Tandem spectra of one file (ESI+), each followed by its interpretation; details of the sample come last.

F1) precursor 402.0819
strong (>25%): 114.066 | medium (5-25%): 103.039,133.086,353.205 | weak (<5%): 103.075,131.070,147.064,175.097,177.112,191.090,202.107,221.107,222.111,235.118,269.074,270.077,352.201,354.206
By mass alone: 133.086 C6H13O3+, 114.066 C4H8N3O+, 103.039 C4H7O3+. Observed at 2.3 min.

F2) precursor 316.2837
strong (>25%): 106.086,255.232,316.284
Ion C18H38NO3+, likely [M+H]+ of C18H37NO3; structure open. Likely class: Fatty Acyls. Confidence 0.83. Observed at 7.7 min.
Fragment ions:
  106.086 C4H12NO2+
  255.232 C16H31O2+ loss of C2H7NO
  316.284 C18H38NO3+ (precursor)

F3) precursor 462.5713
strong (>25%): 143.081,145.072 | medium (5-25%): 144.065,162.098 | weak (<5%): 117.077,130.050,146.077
By mass alone: 144.065 C6H10NO3+, 143.081 C6H11N2O2+. Observed at 9.9 min.

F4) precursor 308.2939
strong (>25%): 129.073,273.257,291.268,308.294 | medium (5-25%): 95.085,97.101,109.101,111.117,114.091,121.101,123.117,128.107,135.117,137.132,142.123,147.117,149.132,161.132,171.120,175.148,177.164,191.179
Likely the lipid FA 20:2 amide (C20H37NO, [M+H]+). Confidence 0.70. Observed at 10.0 min.
Fragment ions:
  95.085 C7H11+
  97.101 C7H13+
  109.101 C8H13+
  111.117 C8H15+
  114.091 C6H12NO+
  121.101 C9H13+
  123.117 C9H15+
  128.107 C7H14NO+
  135.117 C10H15+
  137.132 C10H17+
  142.123 C8H16NO+
  147.117 C11H15+
  149.132 C11H17+
  161.132 C12H17+
  177.164 C13H21+
  191.179 C14H23+
  273.257 C20H33+ loss of H2O + NH3
  291.268 C20H35O+ loss of NH3
  308.294 C20H38NO+ (precursor)

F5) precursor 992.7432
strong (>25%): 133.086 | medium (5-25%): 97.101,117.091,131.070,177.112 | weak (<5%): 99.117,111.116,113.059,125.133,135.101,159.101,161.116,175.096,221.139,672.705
Ion C50H106NO17+, likely [M+NH4]+ of C50H102O17; structure open. Confidence 0.90. Observed at 11.0 min.
Fragment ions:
  97.101 C7H13+
  111.116 C8H15+
  117.091 C6H13O2+
  131.070 C6H11O3+
  133.086 C6H13O3+
  175.096 C8H15O4+
  177.112 C8H17O4+
Structure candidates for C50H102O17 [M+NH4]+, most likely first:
  CCCCCCCCCCCCCCCCCCOCCOCCOCCOCCOCCOCCOCCOCCOCCOCCOCCOCCOCCOCCOCCOCCO 0.50
  CC(C)CCCCCCCCCCCCCCCOCCOCCOCCOCCOCCOCCOCCOCCOCCOCCOCCOCCOCCOCCOCCOCCO 0.05
  something else 0.45

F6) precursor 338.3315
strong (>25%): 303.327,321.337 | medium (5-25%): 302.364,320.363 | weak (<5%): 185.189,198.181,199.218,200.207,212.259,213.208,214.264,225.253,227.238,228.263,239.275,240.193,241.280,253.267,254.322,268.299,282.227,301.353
Best ion formula, uncertain: C22H42NO+. What was isolated is the M+2 isotope of that ion. Observed at 12.1 min.

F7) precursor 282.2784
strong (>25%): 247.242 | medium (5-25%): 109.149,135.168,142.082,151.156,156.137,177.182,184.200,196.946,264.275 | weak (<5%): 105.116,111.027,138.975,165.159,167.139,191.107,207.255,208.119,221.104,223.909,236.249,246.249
Best ion formula, uncertain: C18H36NO+. Confidence 0.85. Observed at 13.0 min.
Fragment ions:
  247.242 C18H31+ loss of H2O + NH3

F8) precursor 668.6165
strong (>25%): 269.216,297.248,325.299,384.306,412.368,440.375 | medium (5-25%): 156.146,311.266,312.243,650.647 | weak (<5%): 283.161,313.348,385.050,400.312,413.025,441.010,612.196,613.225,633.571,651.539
Best ion formula, uncertain: C41H82NO5+. Observed at 24.6 min.

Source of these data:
Mass spectrometer: LTQ Velos ETD
Run type: pooled QC
Method: lipidomics LC-MS/MS positive mode
Study: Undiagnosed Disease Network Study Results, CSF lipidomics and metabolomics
